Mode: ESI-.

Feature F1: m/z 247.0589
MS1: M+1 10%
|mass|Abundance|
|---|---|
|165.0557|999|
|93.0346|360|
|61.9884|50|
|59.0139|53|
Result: Low-mass fragments fit 93.0346 C6H5O-, 59.0139 C2H3O2-. Commonly read as 93.0346 (phenolate), though other structures fit. Retention time: 117 s. CE 77.

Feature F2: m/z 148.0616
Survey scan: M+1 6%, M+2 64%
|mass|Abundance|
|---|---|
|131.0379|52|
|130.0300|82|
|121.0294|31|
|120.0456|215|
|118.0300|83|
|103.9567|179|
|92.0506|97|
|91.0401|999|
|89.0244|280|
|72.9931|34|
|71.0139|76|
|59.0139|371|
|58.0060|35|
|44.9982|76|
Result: C5H10NO4-; most likely C5H11NO4 as [M-H]-. No structure assigned. Estimated probability 0.86. Retention time: 125 s. CE 77.
Possible structures for C5H11NO4 [M-H]- (probability): N-(2,3-dihydroxypropoxymethyl)formamide, O=CNCOCC(O)CO 17% | 2,3-dihydroxypropyl N-methylcarbamate, CNC(=O)OCC(O)CO 6% | 1,3-dihydroxypropan-2-yl N-methylcarbamate, CNC(=O)OC(CO)CO 6% | other 71%
Peak formulas, by exact mass: 91.0401: C3H7O3- | 89.0244: C3H5O3- | 71.0139: C3H3O2- | 59.0139: C2H3O2- | 44.9982: CHO2-

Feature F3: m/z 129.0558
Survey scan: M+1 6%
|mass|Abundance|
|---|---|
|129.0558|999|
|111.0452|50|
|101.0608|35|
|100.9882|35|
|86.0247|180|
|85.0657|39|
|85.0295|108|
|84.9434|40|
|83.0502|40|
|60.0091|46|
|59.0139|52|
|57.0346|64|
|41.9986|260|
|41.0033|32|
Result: Composition C6H9O3-; not identified further. Possibly formed in the source. Retention time: 121 s. CE 77.

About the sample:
Organism or sample type: Mus musculus
Mass spectrometer: Thermo orbitrap exploris 240
Genotype: control (empty vector)
Treatment: unlabeled BCAA
Material: differentiated brown adipocytes
This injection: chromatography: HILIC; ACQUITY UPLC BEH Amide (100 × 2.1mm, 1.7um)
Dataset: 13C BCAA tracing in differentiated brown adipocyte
